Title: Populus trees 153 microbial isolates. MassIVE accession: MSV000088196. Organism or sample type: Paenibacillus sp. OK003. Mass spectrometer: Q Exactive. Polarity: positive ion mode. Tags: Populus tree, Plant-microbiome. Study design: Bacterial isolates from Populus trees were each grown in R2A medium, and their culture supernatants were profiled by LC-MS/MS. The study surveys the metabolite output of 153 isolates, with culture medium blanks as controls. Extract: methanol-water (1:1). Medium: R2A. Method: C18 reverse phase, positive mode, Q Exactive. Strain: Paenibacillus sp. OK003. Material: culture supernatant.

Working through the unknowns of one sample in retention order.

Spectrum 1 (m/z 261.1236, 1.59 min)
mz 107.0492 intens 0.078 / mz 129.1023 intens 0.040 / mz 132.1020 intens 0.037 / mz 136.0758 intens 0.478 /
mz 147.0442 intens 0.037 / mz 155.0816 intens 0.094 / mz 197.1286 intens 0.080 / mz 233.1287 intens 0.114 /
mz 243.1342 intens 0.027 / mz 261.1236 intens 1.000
Neutral losses: CO to 233.1287. [M+H]+ of C14H16N2O3; probably cyclo(tyrosyl-prolyl), O=C1NC(Cc2ccc(O)cc2)C(=O)N2CCCC12 or a near isomer.
Chance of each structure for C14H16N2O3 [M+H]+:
0.81 cyclo(tyrosyl-prolyl), O=C1NC(Cc2ccc(O)cc2)C(=O)N2CCCC12
0.19 not listed

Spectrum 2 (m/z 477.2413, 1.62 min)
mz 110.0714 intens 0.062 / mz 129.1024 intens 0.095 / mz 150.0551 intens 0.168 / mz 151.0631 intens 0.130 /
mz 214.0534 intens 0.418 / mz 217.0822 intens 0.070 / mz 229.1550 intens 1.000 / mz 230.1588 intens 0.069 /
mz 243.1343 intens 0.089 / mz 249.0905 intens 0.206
Small ions: 110.0714 C5H8N3+. No confident formula. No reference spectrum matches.

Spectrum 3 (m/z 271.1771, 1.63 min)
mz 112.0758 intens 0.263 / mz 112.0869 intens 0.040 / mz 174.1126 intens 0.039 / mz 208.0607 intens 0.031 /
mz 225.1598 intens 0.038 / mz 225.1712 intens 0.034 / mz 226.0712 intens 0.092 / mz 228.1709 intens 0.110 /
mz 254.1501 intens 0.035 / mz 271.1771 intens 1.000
Neutral losses: NH3 to 254.1501, HNCO to 228.1709, CH2O2 to 225.1712. Main product ions: 228.1709 C11H22N3O2+, 174.1126 C8H16NO3+, 112.0869 C5H10N3+, 112.0758 C6H10NO+. Best ion formula, uncertain: C12H23N4O3+.

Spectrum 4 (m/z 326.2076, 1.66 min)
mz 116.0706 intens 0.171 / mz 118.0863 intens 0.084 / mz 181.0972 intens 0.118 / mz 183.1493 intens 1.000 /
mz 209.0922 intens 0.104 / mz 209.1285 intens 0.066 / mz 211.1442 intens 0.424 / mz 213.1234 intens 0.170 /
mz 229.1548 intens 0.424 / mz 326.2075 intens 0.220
Peaks explained: 211.1442 C11H19N2O2+, 183.1493 C10H19N2O+. [M+H]+ of C16H27N3O4; a weak lead is Pro-Pro-Ile, CCC(C)C(NC(=O)C1CCCN1C(=O)C1CCCN1)C(=O)O or something close to it.
Chance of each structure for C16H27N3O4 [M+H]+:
0.20 Pro-Ile-Pro, CCC(C)C(NC(=O)C1CCCN1)C(=O)N1CCCC1C(=O)O
0.11 Pro-Pro-Ile, CCC(C)C(NC(=O)C1CCCN1C(=O)C1CCCN1)C(=O)O
0.08 Pro-Leu-Pro, CC(C)CC(NC(=O)C1CCCN1)C(=O)N1CCCC1C(=O)O
0.05 Pro-Pro-Leu, CC(C)CC(NC(=O)C1CCCN1C(=O)C1CCCN1)C(=O)O
0.56 not listed

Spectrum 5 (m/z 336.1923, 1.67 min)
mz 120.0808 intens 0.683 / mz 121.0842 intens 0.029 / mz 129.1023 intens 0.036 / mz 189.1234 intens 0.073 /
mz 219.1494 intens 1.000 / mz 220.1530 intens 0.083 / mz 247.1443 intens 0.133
Assigned ions: 247.1443 C14H19N2O2+, 219.1494 C13H19N2O+, 189.1234 C8H17N2O3+. [M+H]+ of C17H25N3O4; a weak lead is Phe-Val-Ala, CC(NC(=O)C(NC(=O)C(N)Cc1ccccc1)C(C)C)C(=O)O or something close to it.
Chance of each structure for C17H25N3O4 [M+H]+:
0.35 Phe-Val-Ala, CC(NC(=O)C(NC(=O)C(N)Cc1ccccc1)C(C)C)C(=O)O
0.65 not listed

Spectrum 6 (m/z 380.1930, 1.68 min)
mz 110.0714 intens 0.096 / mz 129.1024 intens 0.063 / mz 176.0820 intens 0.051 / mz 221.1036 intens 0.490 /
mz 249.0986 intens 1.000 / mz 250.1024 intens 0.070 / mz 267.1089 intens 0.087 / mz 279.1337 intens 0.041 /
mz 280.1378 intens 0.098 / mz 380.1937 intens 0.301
Likely formula C17H25N5O5 ([M+H]+, ion C17H26N5O5+). Likely class: Polypeptides.

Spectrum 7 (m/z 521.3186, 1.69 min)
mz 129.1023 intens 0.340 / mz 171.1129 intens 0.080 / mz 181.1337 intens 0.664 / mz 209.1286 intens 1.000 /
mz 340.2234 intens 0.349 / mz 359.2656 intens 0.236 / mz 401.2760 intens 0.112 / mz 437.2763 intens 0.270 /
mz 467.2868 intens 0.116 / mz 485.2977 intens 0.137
Neutral losses: 2 H2O to 485.2977, 3 H2O to 467.2868, C6H10O5 to 359.2656. Assigned ions: 359.2656 C17H35N4O4+, 340.2234 C17H30N3O4+, 209.1286 C11H17N2O2+, 181.1337 C10H17N2O+. Best ion formula, uncertain: C23H45N4O9+.

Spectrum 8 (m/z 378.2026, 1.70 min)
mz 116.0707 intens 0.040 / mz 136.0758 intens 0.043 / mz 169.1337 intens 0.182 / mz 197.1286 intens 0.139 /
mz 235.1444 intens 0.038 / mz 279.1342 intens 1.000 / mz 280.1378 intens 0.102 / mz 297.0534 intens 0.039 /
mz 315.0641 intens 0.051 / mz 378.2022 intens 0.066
Assigned ions: 279.1342 C14H19N2O4+, 197.1286 C10H17N2O2+, 169.1337 C9H17N2O+. [M+H]+ of C19H27N3O5; a weak lead is Val-Pro-Tyr, CC(C)C(N)C(=O)N1CCCC1C(=O)NC(Cc1ccc(O)cc1)C(=O)O or something close to it.
Chance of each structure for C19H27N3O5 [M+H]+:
0.65 Val-Pro-Tyr, CC(C)C(N)C(=O)N1CCCC1C(=O)NC(Cc1ccc(O)cc1)C(=O)O
0.35 not listed

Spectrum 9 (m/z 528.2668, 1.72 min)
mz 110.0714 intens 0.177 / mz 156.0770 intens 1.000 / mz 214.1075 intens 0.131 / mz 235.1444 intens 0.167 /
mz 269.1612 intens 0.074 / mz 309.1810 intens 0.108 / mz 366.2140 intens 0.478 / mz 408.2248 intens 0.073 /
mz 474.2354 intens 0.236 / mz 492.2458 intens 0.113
Neutral losses: 2 H2O to 492.2458, 3 H2O to 474.2354, C6H10O5 to 366.2140. Likely formula C23H37N5O9 ([M+H]+, ion C23H38N5O9+).

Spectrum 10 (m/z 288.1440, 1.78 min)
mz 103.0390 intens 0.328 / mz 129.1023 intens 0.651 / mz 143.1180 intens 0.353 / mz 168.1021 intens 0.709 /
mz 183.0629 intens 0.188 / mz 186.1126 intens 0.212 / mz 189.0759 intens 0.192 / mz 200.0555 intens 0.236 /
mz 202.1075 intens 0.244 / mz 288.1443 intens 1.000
Peaks explained: 168.1021 C9H14NO2+, 103.0390 C4H7O3+. Likely formula C13H21NO6 ([M+H]+, ion C13H22NO6+).

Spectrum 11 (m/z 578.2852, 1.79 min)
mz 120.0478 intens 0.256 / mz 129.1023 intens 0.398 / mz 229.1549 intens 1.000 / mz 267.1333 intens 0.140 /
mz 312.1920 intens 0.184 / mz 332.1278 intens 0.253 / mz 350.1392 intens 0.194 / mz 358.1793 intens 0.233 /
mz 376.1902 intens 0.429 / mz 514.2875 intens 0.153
Assigned ions: 376.1902 C16H30N3O5S+, 229.1549 C11H21N2O3+, 120.0478 C4H10NOS+. Best ion formula, uncertain: C24H44N5O9S+.

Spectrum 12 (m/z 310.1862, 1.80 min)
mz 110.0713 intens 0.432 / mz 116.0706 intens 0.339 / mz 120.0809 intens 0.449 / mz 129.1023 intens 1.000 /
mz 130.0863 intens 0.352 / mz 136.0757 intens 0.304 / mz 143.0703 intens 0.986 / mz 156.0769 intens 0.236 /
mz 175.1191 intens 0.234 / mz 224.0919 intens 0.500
Small ions: 156.0769 C6H10N3O2+, 130.0863 C6H12NO2+, 116.0706 C5H10NO2+, 110.0713 C5H8N3+. Commonly read as 110.0713 (histidine immonium), though other structures fit. No confident formula. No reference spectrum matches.

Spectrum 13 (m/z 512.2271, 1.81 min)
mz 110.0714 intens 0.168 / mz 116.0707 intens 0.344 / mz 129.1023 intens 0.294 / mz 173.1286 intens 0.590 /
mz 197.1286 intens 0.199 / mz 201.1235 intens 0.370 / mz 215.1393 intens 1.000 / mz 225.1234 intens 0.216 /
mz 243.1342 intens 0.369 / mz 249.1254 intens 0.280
Main product ions: 243.1342 C11H19N2O4+, 225.1234 C11H17N2O3+, 215.1393 C10H19N2O3+, 201.1235 C9H17N2O3+, 173.1286 C8H17N2O2+, 116.0707 C5H10NO2+. Likely formula C20H37N3O10S ([M+H]+, ion C20H38N3O10S+).

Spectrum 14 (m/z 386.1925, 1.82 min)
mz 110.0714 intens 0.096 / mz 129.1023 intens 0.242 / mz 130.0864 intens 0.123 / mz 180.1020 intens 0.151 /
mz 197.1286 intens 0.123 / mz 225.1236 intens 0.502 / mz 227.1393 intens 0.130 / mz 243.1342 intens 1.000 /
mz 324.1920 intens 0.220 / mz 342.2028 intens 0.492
Neutral losses: CO2 to 342.2028. Likely formula C17H27N3O7 ([M+H]+, ion C17H28N3O7+).

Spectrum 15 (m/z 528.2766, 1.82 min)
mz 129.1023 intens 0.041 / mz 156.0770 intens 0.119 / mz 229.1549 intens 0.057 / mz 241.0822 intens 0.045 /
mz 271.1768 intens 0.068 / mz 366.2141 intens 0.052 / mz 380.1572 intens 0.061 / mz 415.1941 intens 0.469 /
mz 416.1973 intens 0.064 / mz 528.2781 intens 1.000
Best ion formula, uncertain: C22H38N7O8+. A better scan would help confirm this.

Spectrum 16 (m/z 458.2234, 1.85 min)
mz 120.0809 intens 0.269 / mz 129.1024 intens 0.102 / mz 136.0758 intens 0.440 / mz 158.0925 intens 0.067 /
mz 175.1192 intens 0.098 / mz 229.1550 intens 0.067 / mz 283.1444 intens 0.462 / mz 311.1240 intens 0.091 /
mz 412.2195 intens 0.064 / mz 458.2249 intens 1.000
Likely formula C19H31N5O8 ([M+H]+, ion C19H32N5O8+). A better scan would help confirm this.

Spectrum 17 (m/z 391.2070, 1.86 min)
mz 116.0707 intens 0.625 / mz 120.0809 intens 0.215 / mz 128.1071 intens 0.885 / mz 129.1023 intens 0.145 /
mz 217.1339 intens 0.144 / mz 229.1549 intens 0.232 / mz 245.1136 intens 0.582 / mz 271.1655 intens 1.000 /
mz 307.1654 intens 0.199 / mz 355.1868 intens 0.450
Neutral losses: 2 H2O to 355.1868, C6H10O5 to 229.1549. Likely formula C17H30N2O8 ([M+H]+, ion C17H31N2O8+). A better scan would help confirm this.

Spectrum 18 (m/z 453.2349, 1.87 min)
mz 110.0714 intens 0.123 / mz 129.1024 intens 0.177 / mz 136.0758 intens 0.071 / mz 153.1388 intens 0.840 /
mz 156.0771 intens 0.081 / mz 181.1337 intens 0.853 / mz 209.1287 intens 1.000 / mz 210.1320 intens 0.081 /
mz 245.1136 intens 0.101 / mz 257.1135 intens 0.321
Peaks explained: 257.1135 C11H17N2O5+, 209.1287 C11H17N2O2+, 181.1337 C10H17N2O+, 153.1388 C9H17N2+. Likely formula C21H32N4O7 ([M+H]+, ion C21H33N4O7+).

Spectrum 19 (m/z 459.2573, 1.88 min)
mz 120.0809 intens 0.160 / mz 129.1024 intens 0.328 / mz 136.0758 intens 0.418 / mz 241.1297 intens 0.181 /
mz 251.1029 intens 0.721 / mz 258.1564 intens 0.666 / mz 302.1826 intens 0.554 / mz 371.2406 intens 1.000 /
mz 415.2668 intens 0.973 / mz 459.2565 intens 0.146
Neutral losses: CO2 to 415.2668. Small ions: 136.0758 C8H10NO+. Commonly read as 136.0758 (tyrosine immonium), though other structures fit. No confident formula. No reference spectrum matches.

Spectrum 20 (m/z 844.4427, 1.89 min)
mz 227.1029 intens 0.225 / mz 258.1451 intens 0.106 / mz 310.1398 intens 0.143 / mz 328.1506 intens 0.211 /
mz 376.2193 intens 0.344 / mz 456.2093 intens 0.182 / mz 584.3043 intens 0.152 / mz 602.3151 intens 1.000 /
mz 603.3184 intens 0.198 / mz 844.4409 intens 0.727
Main product ions: 328.1506 C14H22N3O6+, 310.1398 C14H20N3O5+, 258.1451 C11H20N3O4+, 227.1029 C10H15N2O4+. Best ion formula, uncertain: C36H62N9O14+.

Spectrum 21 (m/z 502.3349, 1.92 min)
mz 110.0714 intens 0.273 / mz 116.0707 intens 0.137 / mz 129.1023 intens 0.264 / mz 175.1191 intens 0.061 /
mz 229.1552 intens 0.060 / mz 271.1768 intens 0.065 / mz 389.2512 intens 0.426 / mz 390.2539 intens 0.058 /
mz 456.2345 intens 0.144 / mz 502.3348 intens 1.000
Likely formula C22H43N7O6 ([M+H]+, ion C22H44N7O6+).

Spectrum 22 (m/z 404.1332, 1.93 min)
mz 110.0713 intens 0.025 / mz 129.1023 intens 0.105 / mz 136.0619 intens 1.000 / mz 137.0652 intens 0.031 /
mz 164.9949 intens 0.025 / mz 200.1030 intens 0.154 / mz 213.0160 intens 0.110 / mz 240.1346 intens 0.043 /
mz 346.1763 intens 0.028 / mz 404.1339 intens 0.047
Likely formula C14H22N5O7P ([M+H]+, ion C14H23N5O7P+). Likely class: Purine nucleotides.
Chance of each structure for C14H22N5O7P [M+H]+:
0.07 CCCCOC1C(OP(=O)(O)O)C(CO)OC1n1cnc2c(N)ncnc21 (in silico)
0.06 B-Factor, CCCCOP(=O)(O)OC1C(CO)OC(n2cnc3c(N)ncnc32)C1O
0.03 CCCCOP(=O)(O)OC1C(O)C(CO)OC1n1cnc2c(N)ncnc21 (in silico)
0.84 not listed

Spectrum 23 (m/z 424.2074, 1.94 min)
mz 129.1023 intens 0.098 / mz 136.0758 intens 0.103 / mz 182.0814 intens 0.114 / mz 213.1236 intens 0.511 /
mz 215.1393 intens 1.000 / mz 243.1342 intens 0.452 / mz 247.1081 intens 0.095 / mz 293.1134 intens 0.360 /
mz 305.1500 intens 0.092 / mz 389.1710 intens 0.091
[M+H]+ of C20H29N3O7; a weak lead is Ile-Tyr-Glu, CCC(C)C(N)C(=O)NC(Cc1ccc(O)cc1)C(=O)NC(CCC(=O)O)C(=O)O or something close to it.

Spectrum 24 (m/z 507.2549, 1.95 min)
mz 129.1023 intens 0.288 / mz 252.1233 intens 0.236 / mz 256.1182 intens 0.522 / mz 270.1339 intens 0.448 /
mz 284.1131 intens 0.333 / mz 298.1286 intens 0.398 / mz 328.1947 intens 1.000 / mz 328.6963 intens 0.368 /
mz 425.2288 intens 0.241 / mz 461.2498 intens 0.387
Neutral losses: CH2O2 to 461.2498. Peaks explained: 298.1286 C14H20NO6+, 270.1339 C13H20NO5+, 256.1182 C12H18NO5+. Best ion formula, uncertain: C22H39N2O11+.

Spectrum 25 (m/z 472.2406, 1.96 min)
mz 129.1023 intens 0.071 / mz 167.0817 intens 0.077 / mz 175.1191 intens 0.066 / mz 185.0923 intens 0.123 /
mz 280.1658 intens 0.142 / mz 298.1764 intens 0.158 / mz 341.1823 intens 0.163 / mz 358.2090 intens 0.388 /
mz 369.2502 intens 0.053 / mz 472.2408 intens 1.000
Fragment formulas: 358.2090 C15H28N5O5+, 341.1823 C15H25N4O5+, 298.1764 C14H24N3O4+. Likely formula C20H33N5O8 ([M+H]+, ion C20H34N5O8+).

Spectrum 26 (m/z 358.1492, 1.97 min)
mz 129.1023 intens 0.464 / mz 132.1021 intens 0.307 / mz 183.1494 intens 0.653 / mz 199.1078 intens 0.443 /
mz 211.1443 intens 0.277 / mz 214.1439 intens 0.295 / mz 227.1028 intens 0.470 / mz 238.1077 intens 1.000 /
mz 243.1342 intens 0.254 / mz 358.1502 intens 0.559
Ion formula C16H24NO8+; adduct and structure open. A better scan would help confirm this.

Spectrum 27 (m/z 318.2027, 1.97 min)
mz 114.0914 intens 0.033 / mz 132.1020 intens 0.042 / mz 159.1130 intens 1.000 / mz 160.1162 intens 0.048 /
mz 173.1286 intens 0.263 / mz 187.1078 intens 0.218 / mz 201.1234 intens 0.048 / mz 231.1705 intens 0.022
Likely formula C14H27N3O5 ([M+H]+, ion C14H28N3O5+). Likely class: Carboxylic acids and derivatives.
Chance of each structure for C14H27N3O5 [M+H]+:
0.25 Ser-Val-Leu, CC(C)CC(NC(=O)C(NC(=O)C(N)CO)C(C)C)C(=O)O
0.12 Ser-Val-Ile, CCC(C)C(NC(=O)C(NC(=O)C(N)CO)C(C)C)C(=O)O
0.63 not listed

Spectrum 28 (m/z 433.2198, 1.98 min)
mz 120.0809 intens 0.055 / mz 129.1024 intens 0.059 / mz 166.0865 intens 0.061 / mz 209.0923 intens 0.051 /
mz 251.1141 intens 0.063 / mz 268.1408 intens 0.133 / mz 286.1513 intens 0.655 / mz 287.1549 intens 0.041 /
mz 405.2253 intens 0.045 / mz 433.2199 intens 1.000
Likely formula C20H28N6O5 ([M+H]+, ion C20H29N6O5+).

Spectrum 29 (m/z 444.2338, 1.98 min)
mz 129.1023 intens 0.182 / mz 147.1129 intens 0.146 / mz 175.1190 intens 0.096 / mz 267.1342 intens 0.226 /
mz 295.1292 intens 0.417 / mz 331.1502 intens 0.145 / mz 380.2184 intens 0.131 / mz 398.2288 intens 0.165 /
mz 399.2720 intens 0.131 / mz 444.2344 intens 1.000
Neutral losses: CH2O2 to 398.2288, CH2O2 + H2O to 380.2184. Fragments: 398.2288 C19H32N3O6+, 295.1292 C14H19N2O5+, 267.1342 C13H19N2O4+. Likely formula C20H33N3O8 ([M+H]+, ion C20H34N3O8+).

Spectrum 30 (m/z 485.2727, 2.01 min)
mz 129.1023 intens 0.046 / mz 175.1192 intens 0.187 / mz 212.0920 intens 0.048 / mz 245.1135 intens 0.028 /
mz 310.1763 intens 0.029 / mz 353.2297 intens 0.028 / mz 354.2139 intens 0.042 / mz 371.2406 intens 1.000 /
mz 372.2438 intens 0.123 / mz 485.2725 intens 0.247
Fragment formulas: 371.2406 C16H31N6O4+, 354.2139 C16H28N5O4+, 212.0920 C10H14NO4+, 175.1192 C6H15N4O2+. Best ion formula, uncertain: C21H37N6O7+.

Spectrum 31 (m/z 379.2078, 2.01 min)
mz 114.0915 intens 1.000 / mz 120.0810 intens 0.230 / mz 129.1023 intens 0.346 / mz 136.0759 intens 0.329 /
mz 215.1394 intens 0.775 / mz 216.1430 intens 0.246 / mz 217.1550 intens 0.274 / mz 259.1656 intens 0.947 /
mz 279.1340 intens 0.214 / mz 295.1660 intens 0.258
Neutral losses: C6H10O5 to 217.1550. Best ion formula, uncertain: C16H31N2O8+.

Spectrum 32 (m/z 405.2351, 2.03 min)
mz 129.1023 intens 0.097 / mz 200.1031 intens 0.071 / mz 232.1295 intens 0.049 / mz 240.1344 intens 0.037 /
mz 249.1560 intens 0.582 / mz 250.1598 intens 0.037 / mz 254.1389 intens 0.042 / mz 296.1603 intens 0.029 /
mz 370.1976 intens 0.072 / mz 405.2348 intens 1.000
Neutral losses: H2O + NH3 to 370.1976. Main product ions: 370.1976 C17H28N3O6+, 249.1560 C9H21N4O4+. Likely formula C17H32N4O7 ([M+H]+, ion C17H33N4O7+).

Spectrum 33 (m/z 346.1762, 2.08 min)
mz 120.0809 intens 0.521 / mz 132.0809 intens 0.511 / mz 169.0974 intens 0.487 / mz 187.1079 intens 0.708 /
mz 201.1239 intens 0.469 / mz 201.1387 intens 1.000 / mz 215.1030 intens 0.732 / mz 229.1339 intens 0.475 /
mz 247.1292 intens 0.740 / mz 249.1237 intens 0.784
Best ion formula, uncertain: C18H24N3O4+. Another ion of the same compound would help confirm this.

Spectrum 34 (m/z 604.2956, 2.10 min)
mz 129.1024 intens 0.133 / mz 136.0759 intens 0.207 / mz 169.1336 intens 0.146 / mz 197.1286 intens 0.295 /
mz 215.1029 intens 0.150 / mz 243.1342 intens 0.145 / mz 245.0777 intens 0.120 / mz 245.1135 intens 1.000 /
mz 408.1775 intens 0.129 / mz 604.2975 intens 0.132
Main product ions: 245.1135 C10H17N2O5+, 215.1029 C9H15N2O4+, 197.1286 C10H17N2O2+, 136.0759 C8H10NO+. Likely formula C29H41N5O9 ([M+H]+, ion C29H42N5O9+).
